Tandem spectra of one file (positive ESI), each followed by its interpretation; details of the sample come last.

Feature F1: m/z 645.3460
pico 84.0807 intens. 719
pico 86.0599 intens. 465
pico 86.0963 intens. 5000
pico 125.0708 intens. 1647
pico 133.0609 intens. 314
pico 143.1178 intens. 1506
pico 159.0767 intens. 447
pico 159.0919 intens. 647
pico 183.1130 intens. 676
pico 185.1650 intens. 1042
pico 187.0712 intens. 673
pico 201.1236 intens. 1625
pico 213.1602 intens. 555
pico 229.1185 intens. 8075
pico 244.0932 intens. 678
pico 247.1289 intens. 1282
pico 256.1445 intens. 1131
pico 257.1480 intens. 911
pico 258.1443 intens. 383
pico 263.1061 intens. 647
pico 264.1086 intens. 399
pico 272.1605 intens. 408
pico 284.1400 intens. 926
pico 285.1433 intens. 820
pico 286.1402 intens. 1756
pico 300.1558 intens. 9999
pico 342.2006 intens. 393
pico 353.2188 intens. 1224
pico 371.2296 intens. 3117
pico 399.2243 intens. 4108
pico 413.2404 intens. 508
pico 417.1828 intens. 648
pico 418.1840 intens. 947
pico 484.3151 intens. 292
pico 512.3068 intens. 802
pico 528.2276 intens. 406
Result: Small ions: 159.0919 C10H11N2+, 143.1178 C7H15N2O+, 125.0708 C6H9N2O+, 86.0963 C5H12N+, 84.0807 C5H10N+. Commonly read as 86.0963 (leucine or isoleucine immonium), though other structures fit. Tentative formulas, best first: C28H49N6O11+, score 0.13. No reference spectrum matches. RT = 217 s

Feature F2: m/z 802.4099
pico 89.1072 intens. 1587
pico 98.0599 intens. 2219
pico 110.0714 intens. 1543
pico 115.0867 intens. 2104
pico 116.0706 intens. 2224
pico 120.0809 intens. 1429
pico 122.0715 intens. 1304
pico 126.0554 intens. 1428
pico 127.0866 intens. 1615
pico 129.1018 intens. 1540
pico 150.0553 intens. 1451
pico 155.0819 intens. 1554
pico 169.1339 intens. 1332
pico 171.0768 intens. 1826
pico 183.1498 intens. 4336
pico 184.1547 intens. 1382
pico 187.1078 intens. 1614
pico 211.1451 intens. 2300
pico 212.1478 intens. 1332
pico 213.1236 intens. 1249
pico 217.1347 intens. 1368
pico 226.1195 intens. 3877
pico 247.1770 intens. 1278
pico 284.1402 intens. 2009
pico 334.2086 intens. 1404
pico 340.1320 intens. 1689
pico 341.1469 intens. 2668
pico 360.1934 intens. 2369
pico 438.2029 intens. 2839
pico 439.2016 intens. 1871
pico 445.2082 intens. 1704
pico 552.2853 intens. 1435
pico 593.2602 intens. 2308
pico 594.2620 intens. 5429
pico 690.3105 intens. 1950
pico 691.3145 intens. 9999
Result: C37H56N9O11+; most likely C37H55N9O11 as [M+H]+. No structure assigned. A better scan would help confirm this. (p = 0.80). RT = 228 s.
Peaks: 691.3145 C31H45N7O11+•; 690.3105 C31H44N7O11+; 593.2602 C31H37N4O8+; 439.2016 C28H27N2O3+; 284.1402 C16H18N3O2+; 247.1770 C10H23N4O3+; 226.1195 C10H16N3O3+; 213.1236 C10H17N2O3+; 211.1451 C11H19N2O2+; 187.1078 C8H15N2O3+; 183.1498 C10H19N2O+; 171.0768 C7H11N2O3+; 169.1339 C9H17N2O+; 155.0819 C7H11N2O2+; 150.0553 C8H8NO2+; 129.1018 C6H13N2O+; 127.0866 C6H11N2O+; 126.0554 C6H8NO2+; 122.0715 C6H8N3+; 120.0809 C8H10N+; 116.0706 C5H10NO2+; 115.0867 C5H11N2O+; 110.0714 C5H8N3+; 98.0599 C5H8NO+; 89.1072 C4H13N2+

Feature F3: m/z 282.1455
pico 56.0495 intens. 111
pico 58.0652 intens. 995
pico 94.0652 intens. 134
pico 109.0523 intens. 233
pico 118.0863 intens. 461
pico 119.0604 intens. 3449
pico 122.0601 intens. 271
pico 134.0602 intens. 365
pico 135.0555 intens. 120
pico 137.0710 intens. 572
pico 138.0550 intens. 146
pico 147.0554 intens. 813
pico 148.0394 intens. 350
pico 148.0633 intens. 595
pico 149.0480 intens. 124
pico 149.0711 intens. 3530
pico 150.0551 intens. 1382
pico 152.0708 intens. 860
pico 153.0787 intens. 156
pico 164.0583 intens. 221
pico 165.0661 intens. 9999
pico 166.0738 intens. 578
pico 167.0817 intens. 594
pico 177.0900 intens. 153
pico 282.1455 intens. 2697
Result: Best ion formula, uncertain: C13H20N3O4+. (p = 0.64). RT = 225 s.
Peaks: 282.1455 precursor; 167.0817 C8H11N2O2+; 165.0661 C8H9N2O2+; 152.0708 C8H10NO2+; 150.0551 C8H8NO2+; 149.0711 C8H9N2O+; 147.0554 C8H7N2O+; 137.0710 C7H9N2O+; 119.0604 C7H7N2+; 118.0863 C5H12NO2+; 58.0652 C3H8N+

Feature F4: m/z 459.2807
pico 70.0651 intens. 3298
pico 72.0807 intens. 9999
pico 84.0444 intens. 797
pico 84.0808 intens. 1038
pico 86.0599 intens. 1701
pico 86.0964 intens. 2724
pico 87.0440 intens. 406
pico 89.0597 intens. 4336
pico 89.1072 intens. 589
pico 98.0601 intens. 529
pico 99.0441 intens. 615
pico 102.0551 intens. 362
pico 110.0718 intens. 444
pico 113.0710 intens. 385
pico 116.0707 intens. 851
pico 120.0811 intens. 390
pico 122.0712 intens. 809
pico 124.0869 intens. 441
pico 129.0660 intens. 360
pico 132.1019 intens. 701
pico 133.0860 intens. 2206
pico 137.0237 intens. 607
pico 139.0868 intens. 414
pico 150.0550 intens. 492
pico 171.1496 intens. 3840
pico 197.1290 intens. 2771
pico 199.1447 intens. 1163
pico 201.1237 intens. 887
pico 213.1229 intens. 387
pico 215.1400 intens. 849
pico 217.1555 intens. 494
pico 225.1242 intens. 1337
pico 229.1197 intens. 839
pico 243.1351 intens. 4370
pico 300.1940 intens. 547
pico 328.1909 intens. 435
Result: C21H39N4O7+; most likely C21H38N4O7 as [M+H]+. No structure assigned. A better scan would help confirm this. (p = 0.81). RT = 227 s.
Peaks: 328.1909 C20H26NO3+; 243.1351 C11H19N2O4+; 225.1242 C11H17N2O3+; 217.1555 C10H21N2O3+; 215.1400 C10H19N2O3+; 201.1237 C9H17N2O3+; 199.1447 C10H19N2O2+; 197.1290 C10H17N2O2+; 171.1496 C9H19N2O+; 150.0550 C8H8NO2+; 139.0868 C7H11N2O+; 137.0237 C7H5O3+; 132.1019 C6H14NO2+; 124.0869 C6H10N3+; 122.0712 C6H8N3+; 116.0707 C5H10NO2+; 110.0718 C5H8N3+; 99.0441 C5H7O2+; 98.0601 C5H8NO+; 89.1072 C4H13N2+; 89.0597 C4H9O2+; 87.0440 C4H7O2+; 86.0964 C5H12N+; 86.0599 C4H8NO+; 84.0808 C5H10N+; 84.0444 C4H6NO+; 72.0807 C4H10N+; 70.0651 C4H8N+

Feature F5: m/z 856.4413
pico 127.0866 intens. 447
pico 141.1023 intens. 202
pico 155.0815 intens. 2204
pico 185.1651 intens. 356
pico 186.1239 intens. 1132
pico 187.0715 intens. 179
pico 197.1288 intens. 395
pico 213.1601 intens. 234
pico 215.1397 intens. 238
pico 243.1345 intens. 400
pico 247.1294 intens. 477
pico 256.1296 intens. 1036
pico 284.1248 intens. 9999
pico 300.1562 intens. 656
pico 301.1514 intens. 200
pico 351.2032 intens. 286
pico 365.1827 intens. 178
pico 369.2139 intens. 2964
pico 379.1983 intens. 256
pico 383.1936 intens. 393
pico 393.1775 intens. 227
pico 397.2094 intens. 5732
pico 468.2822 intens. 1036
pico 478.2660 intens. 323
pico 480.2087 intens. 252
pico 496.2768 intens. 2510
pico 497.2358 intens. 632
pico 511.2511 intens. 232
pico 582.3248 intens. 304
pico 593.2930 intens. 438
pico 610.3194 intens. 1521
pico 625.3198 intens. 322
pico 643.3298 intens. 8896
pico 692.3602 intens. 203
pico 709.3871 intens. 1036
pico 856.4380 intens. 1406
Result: C37H62N9O14+; most likely C37H61N9O14 as [M+H]+. No structure assigned. Likely class: Carboxylic acids and derivatives. (p = 0.82). RT = 215 s.
Peaks: 856.4380 precursor; 643.3298 C28H47N6O11+; 186.1239 C8H16N3O2+; 155.0815 C7H11N2O2+; 127.0866 C6H11N2O+
Ranked candidates for C37H61N9O14 [M+H]+: CCC(C)C(NC(=O)C(CCC(=O)O)NC(=O)CNC(=O)C1CCCN1C(=O)C(NC(=O)C(N)CC(N)=O)C(C)C)C(=O)NC(C(=O)NC(CCC(=O)O)C(=O)O)C(C)C (in silico) 0.07; CC(C)CC(NC(=O)C(CCC(=O)O)NC(=O)CNC(=O)C1CCCN1C(=O)C(NC(=O)C(N)CC(N)=O)C(C)C)C(=O)NC(C(=O)NC(CCC(=O)O)C(=O)O)C(C)C (in silico) 0.04; none of these 0.89

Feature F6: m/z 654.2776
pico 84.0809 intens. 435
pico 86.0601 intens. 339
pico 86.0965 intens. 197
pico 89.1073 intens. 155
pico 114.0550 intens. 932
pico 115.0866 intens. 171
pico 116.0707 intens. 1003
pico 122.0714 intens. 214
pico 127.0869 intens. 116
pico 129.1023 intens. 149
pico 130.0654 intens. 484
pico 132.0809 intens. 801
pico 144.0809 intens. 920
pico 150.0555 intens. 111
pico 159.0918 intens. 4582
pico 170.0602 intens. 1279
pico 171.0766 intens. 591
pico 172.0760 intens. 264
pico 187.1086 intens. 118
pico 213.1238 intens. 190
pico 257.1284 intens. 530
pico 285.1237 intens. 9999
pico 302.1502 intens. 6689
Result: Small ions: 171.0766 C7H11N2O3+, 159.0918 C10H11N2+, 144.0809 C10H10N+, 132.0809 C9H10N+, 116.0707 C5H10NO2+, 114.0550 C5H8NO2+. Commonly read as 159.0918 (tryptophan immonium), though other structures fit. No formula scored well. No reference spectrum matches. RT = 215 s

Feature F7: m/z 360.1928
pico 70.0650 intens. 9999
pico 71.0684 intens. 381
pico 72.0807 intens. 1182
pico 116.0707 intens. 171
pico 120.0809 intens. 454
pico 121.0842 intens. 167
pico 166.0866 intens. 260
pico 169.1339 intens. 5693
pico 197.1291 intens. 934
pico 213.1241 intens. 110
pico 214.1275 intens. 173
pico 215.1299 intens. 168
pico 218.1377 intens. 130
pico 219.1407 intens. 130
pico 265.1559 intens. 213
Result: Tentatively Pro-Phe-Pro, O=C(NC(Cc1ccccc1)C(=O)N1CCCC1C(=O)O)C1CCCN1 or a related isomer (C19H25N3O4, [M+H]+). Likely class: Polypeptides. A better scan would help confirm this. (p = 0.66). RT = 233 s.
Peaks: 197.1291 C10H17N2O2+; 169.1339 C9H17N2O+; 120.0809 C8H10N+; 72.0807 C4H10N+; 70.0650 C4H8N+
Ranked candidates for C19H25N3O4 [M+H]+: Pro-Phe-Pro, O=C(NC(Cc1ccccc1)C(=O)N1CCCC1C(=O)O)C1CCCN1 0.66; Phe-Pro-Pro, NC(Cc1ccccc1)C(=O)N1CCCC1C(=O)N1CCCC1C(=O)O 0.04; none of these 0.30

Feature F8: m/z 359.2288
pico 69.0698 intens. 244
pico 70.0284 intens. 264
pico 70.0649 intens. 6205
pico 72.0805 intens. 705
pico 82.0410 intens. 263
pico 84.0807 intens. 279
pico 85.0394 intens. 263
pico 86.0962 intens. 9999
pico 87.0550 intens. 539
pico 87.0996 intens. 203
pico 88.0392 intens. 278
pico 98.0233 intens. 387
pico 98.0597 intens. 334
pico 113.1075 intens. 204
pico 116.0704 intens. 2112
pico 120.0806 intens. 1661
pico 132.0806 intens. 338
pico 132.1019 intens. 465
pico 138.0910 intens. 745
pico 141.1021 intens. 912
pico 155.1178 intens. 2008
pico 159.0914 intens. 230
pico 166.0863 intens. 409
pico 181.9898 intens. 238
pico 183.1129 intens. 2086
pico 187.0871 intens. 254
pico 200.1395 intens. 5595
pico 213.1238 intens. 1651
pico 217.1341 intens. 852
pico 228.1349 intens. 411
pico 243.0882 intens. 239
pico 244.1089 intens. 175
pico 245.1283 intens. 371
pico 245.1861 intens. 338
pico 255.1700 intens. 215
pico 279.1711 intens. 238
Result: Tentatively Asn-Leu-Ile, CCC(C)C(NC(=O)C(CC(C)C)NC(=O)C(N)CC(N)=O)C(=O)O or a related isomer (C16H30N4O5, [M+H]+). Likely class: Polypeptides. (p = 0.52). RT = 229 s.
Peaks: 228.1349 C10H18N3O3+; 217.1341 C13H17N2O+; 213.1238 C10H17N2O3+; 200.1395 C9H18N3O2+; 183.1129 C9H15N2O2+; 166.0863 C9H12NO2+; 155.1178 C8H15N2O+; 141.1021 C7H13N2O+; 138.0910 C8H12NO+; 132.1019 C6H14NO2+; 120.0806 C8H10N+; 116.0704 C5H10NO2+; 87.0550 C3H7N2O+; 86.0962 C5H12N+; 72.0805 C4H10N+; 70.0649 C4H8N+

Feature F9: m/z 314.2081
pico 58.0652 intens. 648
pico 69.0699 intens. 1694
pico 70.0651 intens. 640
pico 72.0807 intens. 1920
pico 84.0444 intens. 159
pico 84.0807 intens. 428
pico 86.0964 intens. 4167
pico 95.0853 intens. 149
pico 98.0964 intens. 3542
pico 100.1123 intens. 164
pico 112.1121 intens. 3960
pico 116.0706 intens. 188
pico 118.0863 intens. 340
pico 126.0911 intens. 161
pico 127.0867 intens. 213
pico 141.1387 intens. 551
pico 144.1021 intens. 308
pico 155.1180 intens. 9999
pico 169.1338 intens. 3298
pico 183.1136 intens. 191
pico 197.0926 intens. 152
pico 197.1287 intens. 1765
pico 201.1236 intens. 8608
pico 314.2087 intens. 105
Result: C15H28N3O4+; most likely C15H27N3O4 as [M+H]+. No structure assigned. Likely class: Carboxylic acids and derivatives. (p = 0.77). RT = 221 s.
Peaks: 314.2087 precursor; 201.1236 C9H17N2O3+; 197.1287 C10H17N2O2+; 169.1338 C9H17N2O+; 155.1180 C8H15N2O+; 141.1387 C8H17N2+; 112.1121 C7H14N+; 98.0964 C6H12N+; 86.0964 C5H12N+; 84.0807 C5H10N+; 72.0807 C4H10N+; 70.0651 C4H8N+; 69.0699 C5H9+; 58.0652 C3H8N+

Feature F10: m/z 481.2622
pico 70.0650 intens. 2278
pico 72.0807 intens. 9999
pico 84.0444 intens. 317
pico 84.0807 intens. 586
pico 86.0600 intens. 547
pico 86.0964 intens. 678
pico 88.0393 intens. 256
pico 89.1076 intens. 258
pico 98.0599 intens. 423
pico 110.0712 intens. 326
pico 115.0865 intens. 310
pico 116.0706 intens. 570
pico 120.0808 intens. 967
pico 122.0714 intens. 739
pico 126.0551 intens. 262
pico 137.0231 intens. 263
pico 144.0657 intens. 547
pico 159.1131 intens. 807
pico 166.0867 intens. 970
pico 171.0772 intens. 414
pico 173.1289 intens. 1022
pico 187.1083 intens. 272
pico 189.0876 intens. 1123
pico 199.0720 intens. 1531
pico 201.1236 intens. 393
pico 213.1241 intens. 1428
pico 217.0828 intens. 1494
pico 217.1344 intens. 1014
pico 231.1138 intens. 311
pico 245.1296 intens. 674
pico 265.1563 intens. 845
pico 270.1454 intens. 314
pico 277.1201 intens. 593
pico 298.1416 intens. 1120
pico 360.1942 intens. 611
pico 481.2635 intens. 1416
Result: Small ions: 173.1289 C8H17N2O2+, 166.0867 C9H12NO2+, 159.1131 C7H15N2O2+, 144.0657 C6H10NO3+, 122.0714 C6H8N3+, 120.0808 C8H10N+, 116.0706 C5H10NO2+, 86.0964 C5H12N+, 86.0600 C4H8NO+, 84.0807 C5H10N+, 72.0807 C4H10N+, 70.0650 C4H8N+. Commonly read as 70.0650 (proline immonium), though other structures fit. No formula scored well. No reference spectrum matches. RT = 227 s

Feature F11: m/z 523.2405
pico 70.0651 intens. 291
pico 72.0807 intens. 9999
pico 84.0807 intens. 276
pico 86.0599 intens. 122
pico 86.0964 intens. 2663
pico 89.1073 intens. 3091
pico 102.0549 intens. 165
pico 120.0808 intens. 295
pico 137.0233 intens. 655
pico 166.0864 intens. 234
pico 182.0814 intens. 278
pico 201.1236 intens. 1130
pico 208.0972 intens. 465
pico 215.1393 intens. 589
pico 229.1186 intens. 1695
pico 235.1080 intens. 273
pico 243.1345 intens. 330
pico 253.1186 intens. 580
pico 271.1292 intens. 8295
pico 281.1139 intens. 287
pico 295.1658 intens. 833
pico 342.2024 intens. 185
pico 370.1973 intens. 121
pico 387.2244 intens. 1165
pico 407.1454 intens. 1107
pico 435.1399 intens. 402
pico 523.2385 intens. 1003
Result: Best ion formula, uncertain: C24H35N4O9+. (p = 0.57). RT = 215 s.
Peaks: 523.2385 precursor; 435.1399 C20H23N2O9+ loss of C4H12N2; 407.1454 C19H23N2O8+; 387.2244 C17H31N4O6+; 295.1658 C15H23N2O4+; 271.1292 C12H19N2O5+; 253.1186 C12H17N2O4+; 229.1186 C10H17N2O4+; 215.1393 C10H19N2O3+; 208.0972 C11H14NO3+; 201.1236 C9H17N2O3+; 137.0233 C7H5O3+; 89.1073 C4H13N2+; 86.0964 C5H12N+; 72.0807 C4H10N+

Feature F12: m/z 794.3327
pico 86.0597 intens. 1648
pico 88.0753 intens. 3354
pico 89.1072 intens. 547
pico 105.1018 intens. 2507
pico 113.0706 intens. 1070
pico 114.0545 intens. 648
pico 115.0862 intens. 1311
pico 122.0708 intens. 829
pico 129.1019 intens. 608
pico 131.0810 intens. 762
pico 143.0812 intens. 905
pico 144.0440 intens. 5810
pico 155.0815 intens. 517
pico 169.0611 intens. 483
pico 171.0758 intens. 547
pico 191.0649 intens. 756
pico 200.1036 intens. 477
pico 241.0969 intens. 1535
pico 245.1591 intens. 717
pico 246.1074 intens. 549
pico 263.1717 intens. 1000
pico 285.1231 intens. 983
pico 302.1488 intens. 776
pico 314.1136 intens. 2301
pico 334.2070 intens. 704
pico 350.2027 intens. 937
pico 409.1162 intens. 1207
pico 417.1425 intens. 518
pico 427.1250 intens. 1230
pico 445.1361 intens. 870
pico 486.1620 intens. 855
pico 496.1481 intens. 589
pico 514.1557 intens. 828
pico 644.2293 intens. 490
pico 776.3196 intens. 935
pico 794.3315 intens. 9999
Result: Losses from the precursor: H2O to 776.3196. Small ions: 171.0758 C7H11N2O3+, 169.0611 C7H9N2O3+, 155.0815 C7H11N2O2+, 143.0812 C6H11N2O2+, 131.0810 C5H11N2O2+, 122.0708 C6H8N3+, 115.0862 C5H11N2O+, 114.0545 C5H8NO2+, 113.0706 C5H9N2O+, 105.1018 C4H13N2O+, 89.1072 C4H13N2+, 88.0753 C4H10NO+, 86.0597 C4H8NO+. No formula scored well. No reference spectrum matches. RT = 216 s

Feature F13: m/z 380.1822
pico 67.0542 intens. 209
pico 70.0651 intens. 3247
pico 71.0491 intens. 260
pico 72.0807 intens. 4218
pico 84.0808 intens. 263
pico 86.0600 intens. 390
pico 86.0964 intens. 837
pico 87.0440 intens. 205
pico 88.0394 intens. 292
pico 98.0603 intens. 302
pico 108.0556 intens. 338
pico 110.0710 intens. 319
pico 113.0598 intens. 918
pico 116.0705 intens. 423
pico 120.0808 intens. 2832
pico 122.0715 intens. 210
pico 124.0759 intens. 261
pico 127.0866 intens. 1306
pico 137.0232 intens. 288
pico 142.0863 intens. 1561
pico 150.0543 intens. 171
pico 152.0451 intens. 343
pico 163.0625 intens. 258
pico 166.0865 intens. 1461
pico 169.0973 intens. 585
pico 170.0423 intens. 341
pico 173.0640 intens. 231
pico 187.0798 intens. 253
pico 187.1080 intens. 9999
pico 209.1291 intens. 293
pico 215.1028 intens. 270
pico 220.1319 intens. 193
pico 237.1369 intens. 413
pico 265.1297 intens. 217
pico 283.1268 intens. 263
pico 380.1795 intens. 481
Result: Tentatively Asp-Val-Phe, CC(C)C(NC(=O)C(N)CC(=O)O)C(=O)NC(Cc1ccccc1)C(=O)O or a related isomer (C18H25N3O6, [M+H]+). Likely class: Polypeptides. (p = 0.65). RT = 227 s.
Peaks: 380.1795 precursor; 187.1080 C8H15N2O3+; 169.0973 C8H13N2O2+; 166.0865 C9H12NO2+; 142.0863 C7H12NO2+; 127.0866 C6H11N2O+; 120.0808 C8H10N+; 116.0705 C5H10NO2+; 113.0598 C6H9O2+; 86.0964 C5H12N+; 72.0807 C4H10N+; 70.0651 C4H8N+
Ranked candidates for C18H25N3O6 [M+H]+: Asp-Val-Phe, CC(C)C(NC(=O)C(N)CC(=O)O)C(=O)NC(Cc1ccccc1)C(=O)O 0.65; none of these 0.35

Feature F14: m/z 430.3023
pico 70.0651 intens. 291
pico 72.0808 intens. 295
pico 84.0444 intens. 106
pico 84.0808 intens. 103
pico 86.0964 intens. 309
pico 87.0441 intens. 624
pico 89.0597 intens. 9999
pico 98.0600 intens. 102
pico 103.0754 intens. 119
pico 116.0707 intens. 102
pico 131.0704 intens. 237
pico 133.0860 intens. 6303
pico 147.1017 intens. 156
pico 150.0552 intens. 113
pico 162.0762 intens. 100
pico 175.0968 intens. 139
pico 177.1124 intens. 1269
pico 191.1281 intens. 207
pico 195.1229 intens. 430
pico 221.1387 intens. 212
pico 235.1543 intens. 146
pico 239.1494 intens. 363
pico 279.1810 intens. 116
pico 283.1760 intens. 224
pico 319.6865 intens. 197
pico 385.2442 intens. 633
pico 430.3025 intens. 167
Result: Best ion formula, uncertain: C19H44NO9+. (p = 0.68). RT = 226 s.
Peaks: 430.3025 precursor; 385.2442 C17H37O9+ loss of C2H7N; 195.1229 C8H19O5+; 177.1124 C8H17O4+; 89.0597 C4H9O2+; 87.0441 C4H7O2+
Ranked candidates for C19H40O9 [M+NH4]+: CC(C)OCCOCCOCCOCCOCCOCCOCCOCCO 0.12; CCCOCCOCCOCCOCCOCCOCCOCCOCCO 0.04; none of these 0.84

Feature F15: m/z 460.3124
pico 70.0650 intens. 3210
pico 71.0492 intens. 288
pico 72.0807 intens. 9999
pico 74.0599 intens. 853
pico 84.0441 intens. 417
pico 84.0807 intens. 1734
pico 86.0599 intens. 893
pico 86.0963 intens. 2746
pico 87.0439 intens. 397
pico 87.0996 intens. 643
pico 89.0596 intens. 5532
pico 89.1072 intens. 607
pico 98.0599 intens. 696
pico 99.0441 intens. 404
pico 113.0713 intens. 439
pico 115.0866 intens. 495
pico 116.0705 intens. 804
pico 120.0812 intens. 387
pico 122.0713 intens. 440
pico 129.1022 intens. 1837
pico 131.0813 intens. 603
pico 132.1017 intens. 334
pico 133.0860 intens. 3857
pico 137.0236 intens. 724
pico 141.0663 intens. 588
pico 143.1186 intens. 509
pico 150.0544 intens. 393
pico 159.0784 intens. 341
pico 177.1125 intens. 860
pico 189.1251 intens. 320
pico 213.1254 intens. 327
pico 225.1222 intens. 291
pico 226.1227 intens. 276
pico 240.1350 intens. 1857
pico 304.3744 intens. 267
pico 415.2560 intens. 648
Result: Small ions: 143.1186 C7H15N2O+, 141.0663 C6H9N2O2+, 131.0813 C5H11N2O2+, 129.1022 C6H13N2O+, 116.0705 C5H10NO2+, 98.0599 C5H8NO+, 89.1072 C4H13N2+, 89.0596 C4H9O2+, 86.0963 C5H12N+, 86.0599 C4H8NO+, 84.0807 C5H10N+, 74.0599 C3H8NO+, 72.0807 C4H10N+, 70.0650 C4H8N+. Commonly read as 89.0596 (polyethylene glycol unit), 86.0963 (leucine or isoleucine immonium), 84.0807 (lysine or pipecolate immonium), though other structures fit. No formula scored well. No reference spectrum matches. RT = 213 s

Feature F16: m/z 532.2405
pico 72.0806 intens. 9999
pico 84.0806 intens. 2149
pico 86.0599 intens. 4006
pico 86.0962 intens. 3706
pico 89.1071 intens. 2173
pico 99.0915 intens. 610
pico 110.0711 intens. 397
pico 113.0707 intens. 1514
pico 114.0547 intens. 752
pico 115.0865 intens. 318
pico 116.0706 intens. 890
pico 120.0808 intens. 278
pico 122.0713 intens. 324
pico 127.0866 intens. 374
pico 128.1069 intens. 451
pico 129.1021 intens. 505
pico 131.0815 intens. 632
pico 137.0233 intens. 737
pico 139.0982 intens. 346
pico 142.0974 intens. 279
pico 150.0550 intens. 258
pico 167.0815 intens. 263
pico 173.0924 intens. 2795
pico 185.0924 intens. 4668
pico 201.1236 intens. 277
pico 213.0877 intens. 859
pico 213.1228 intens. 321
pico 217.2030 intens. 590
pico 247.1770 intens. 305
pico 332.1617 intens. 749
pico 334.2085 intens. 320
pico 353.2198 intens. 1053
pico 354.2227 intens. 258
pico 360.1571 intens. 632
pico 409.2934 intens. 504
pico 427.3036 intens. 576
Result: Best ion formula, uncertain: C25H34N5O8+. Another ion of the same compound would help confirm this. (p = 0.54). RT = 221 s.
Peaks: 332.1617 C17H22N3O4+; 217.2030 C10H25N4O+; 213.0877 C9H13N2O4+; 185.0924 C8H13N2O3+; 173.0924 C7H13N2O3+; 137.0233 C7H5O3+; 131.0815 C5H11N2O2+; 129.1021 C6H13N2O+; 128.1069 C7H14NO+; 116.0706 C5H10NO2+; 114.0547 C5H8NO2+; 113.0707 C5H9N2O+; 99.0915 C5H11N2+; 89.1071 C4H13N2+; 86.0962 C5H12N+; 86.0599 C4H8NO+; 84.0806 C5H10N+; 72.0806 C4H10N+

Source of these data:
Organism or sample type: Burkholderia
Instrument: Orbitrap ID-X
Method: Orbitrap ID-X LC-MS/MS
Extract: XAD resin
Data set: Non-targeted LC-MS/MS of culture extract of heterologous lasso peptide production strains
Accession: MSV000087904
